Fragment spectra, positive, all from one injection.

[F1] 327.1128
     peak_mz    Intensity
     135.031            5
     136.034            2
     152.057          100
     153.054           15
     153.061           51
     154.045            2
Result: Tentative composition C12H16N5O6+. What was isolated is the M+1 isotope of that ion. Estimated probability 0.85. It comes off at 5.1 min. Energy setting: 35.

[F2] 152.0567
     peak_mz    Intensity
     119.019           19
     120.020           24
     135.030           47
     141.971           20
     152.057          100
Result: The ion is C5H6N5O+. It comes off at 5.1 min. Energy setting: 35.

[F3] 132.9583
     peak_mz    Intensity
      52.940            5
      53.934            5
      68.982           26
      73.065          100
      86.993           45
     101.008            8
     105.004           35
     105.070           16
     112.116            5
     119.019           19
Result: Not annotated. The spectrum may be mixed. It comes off at 5.1 min. Energy setting: 35.

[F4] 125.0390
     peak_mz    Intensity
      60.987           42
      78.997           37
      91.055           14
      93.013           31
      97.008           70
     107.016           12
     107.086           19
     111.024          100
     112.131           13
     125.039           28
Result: Likely aluminium adduct ion: AlC2H10O4+. Estimated probability 0.86. It comes off at 5.2 min. Energy setting: 35.

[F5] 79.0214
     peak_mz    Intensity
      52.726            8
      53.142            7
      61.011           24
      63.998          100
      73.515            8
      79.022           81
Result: C2H6OS, seen as [M+H]+; assigned to Dimethyl sulfoxide, C[S+](C)[O-]. Estimated probability 0.90. It comes off at 5.2 min. Energy setting: 35.
Peaks: 61.011 C2H5S+ (loss of H2O); 79.022 C2H7OS+ (precursor)
Chance of each structure for C2H6OS [M+H]+: 90% Dimethyl sulfoxide, C[S+](C)[O-]; 10% not listed

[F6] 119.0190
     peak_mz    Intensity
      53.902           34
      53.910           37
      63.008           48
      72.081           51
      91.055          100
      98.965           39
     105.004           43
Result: Likely magnesium adduct ion: MgC2H7O4+. This scan alone may not settle the call. Estimated probability 0.73. It comes off at 5.2 min. Energy setting: 35.

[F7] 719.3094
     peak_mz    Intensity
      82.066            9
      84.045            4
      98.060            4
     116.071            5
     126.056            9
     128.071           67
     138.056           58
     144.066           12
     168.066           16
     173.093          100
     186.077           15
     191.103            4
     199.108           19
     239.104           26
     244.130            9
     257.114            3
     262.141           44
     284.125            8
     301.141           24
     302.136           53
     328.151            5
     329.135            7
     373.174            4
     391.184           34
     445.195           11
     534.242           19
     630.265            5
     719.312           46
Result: Likely formula C29H46N6O15 ([M+H]+, ion C29H47N6O15+). Class: Carboxylic acids and derivatives. Estimated probability 0.83. It comes off at 5.2 min. Energy setting: 35.
Peaks: 82.066 C5H8N+; 84.045 C4H6NO+; 116.071 C5H10NO2+; 126.056 C6H8NO2+; 128.071 C6H10NO2+; 138.056 C7H8NO2+; 144.066 C6H10NO3+; 168.066 C8H10NO3+; 173.093 C7H13N2O3+; 186.077 C8H12NO4+; 199.108 C9H15N2O3+; 239.104 C11H15N2O4+; 244.130 C10H18N3O4+; 262.141 C10H20N3O5+; 284.125 C12H18N3O5+; 301.141 C13H21N2O6+; 302.136 C12H20N3O6+; 328.151 C14H22N3O6+; 329.135 C14H21N2O7+; 630.265 C26H40N5O13+ (loss of C3H7NO2); 719.312 C29H47N6O15+ (precursor)
Chance of each structure: 6% CC(=O)NC1C(O)OC(CO)C(O)C1OC(C)C(=O)NC(C)C(=O)NC(CCC(=O)NC(CCCC(N)C(=O)O)C(=O)NC(C)C(=O)O)C(=O)O as [M+H-H2O]+; 6% CC(=O)NC1C2OCC(O2)C(O)C1OC(C)C(=O)NC(C)C(=O)NC(CCC(=O)NC(CCCC(N)C(=O)O)C(=O)NC(C)C(=O)O)C(=O)O as [M+H]+ (in silico); 3% CC(=O)NC1C2OCC(O2)C(O)C1OC(C)C(=O)NC(C)C(=O)NC(CCC(=O)O)C(=O)NC(CCCC(N)C(=O)O)C(=O)NC(C)C(=O)O as [M+H]+; 85% not listed

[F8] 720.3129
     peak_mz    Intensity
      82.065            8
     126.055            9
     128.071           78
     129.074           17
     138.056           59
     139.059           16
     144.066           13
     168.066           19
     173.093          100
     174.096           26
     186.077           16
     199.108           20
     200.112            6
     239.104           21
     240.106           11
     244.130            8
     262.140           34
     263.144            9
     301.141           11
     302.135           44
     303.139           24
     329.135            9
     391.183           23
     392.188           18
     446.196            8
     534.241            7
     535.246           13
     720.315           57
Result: Likely formula C29H46N6O15 ([M+H]+, ion C29H47N6O15+). Class: Carboxylic acids and derivatives. What was isolated is the M+1 isotope of that ion. Estimated probability 0.77. It comes off at 5.2 min. Energy setting: 35.

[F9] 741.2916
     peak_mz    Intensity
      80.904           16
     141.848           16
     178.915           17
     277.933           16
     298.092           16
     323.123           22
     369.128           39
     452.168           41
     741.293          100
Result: Likely formula C29H46N6O15 ([M+Na]+, ion C29H46N6NaO15+). Class: Carboxylic acids and derivatives. Another ion of the same compound would help confirm this. Estimated probability 0.77. It comes off at 5.2 min. Energy setting: 35.
Peaks: 323.123 C13H20N2NaO6+; 452.168 C20H26N3O9+; 741.293 C29H46N6NaO15+ (precursor)

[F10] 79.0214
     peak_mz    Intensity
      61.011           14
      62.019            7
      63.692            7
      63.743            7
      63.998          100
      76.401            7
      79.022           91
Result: C2H6OS, seen as [M+H]+; assigned to Dimethyl sulfoxide, C[S+](C)[O-]. Estimated probability 0.90. It comes off at 5.3 min. Energy setting: 35.
Peaks: 61.011 C2H5S+ (loss of H2O); 79.022 C2H7OS+ (precursor)
Chance of each structure for C2H6OS [M+H]+: 90% Dimethyl sulfoxide, C[S+](C)[O-]; 10% not listed

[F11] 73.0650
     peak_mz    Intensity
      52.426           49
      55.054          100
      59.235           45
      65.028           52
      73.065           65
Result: Likely formula C4H8O ([M+H]+, ion C4H9O+). It comes off at 5.3 min. Energy setting: 35.

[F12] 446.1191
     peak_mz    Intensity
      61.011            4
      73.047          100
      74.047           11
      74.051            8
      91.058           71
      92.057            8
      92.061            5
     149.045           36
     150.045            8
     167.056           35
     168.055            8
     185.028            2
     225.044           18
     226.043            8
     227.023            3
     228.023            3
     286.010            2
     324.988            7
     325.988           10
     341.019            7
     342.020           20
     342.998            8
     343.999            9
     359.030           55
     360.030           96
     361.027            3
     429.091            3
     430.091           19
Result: Reads as siloxane background ion. Estimated probability 0.95. It comes off at 5.3 min. Energy setting: 35.

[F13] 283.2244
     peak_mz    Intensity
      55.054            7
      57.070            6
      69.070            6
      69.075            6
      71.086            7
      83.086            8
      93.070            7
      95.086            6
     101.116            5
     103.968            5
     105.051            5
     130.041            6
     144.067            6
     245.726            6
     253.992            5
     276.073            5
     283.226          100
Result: The ion is C15H32NaO3+. Another ion of the same compound would help confirm this. It comes off at 5.3 min. Energy setting: 35.

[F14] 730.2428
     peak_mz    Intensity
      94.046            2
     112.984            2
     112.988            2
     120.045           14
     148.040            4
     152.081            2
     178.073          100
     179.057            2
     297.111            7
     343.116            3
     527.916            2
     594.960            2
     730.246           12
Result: Tentative composition C30H36N9O13+. Class: Carboxylic acids and derivatives. Estimated probability 0.74. It comes off at 5.3 min. Energy setting: 35.
Peaks: 120.045 C7H6NO+; 148.040 C8H6NO2+; 178.073 C7H8N5O+; 730.246 C30H36N9O13+ (precursor)

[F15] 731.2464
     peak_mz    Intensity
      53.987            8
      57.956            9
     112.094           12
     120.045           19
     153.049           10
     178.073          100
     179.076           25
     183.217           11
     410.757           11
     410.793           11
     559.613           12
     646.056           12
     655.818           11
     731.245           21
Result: Tentative composition C30H36N9O13+. Class: Carboxylic acids and derivatives. What was isolated is the M+1 isotope of that ion. Estimated probability 0.73. It comes off at 5.3 min. Energy setting: 35.

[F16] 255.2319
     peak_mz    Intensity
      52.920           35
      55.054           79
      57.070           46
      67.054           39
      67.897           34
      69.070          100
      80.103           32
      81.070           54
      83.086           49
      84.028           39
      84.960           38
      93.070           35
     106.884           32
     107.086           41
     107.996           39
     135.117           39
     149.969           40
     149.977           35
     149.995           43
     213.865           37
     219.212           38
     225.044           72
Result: Likely formula C16H30O2 ([M+H]+, ion C16H31O2+). Estimated probability 0.76. The spectrum may be mixed. It comes off at 5.3 min. Energy setting: 35.
Peaks: 55.054 C4H7+; 57.070 C4H9+; 67.054 C5H7+; 69.070 C5H9+; 81.070 C6H9+; 83.086 C6H11+; 93.070 C7H9+; 107.086 C8H11+; 135.117 C10H15+; 219.212 C16H27+ (loss of 2 H2O)

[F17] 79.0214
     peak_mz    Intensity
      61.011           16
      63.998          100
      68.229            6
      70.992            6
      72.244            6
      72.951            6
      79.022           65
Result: Likely Dimethyl sulfoxide, C[S+](C)[O-] or a close isomer (C2H6OS, [M+H]+). Estimated probability 0.81. It comes off at 5.4 min. Energy setting: 35.
Peaks: 61.011 C2H5S+ (loss of H2O); 79.022 C2H7OS+ (precursor)
Chance of each structure for C2H6OS [M+H]+: 48% Dimethyl sulfoxide, C[S+](C)[O-]; 13% 2-Mercaptoethanol, OCCS; 39% not listed

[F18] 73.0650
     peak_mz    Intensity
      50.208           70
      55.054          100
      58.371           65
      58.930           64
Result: The ion is C4H9O+. This scan alone may not settle the call. Some main peaks are unassigned, so the spectrum may be mixed. It comes off at 5.4 min. Energy setting: 35.

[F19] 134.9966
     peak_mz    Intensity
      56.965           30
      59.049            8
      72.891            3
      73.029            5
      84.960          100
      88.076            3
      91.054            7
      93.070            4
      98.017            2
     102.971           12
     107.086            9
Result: Reads as inorganic or metal-containing ion. Estimated probability 0.80. The spectrum may be mixed. It comes off at 5.4 min. Energy setting: 35.

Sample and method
Sample origin: Vibrio cholerae
Mass spectrometer: Thermo Fusion Orbitrap
This injection: material: bacterial cells; strain: N16961 background; method: rp pos; sample source: Bacterial origin; factor: mutanat
Study: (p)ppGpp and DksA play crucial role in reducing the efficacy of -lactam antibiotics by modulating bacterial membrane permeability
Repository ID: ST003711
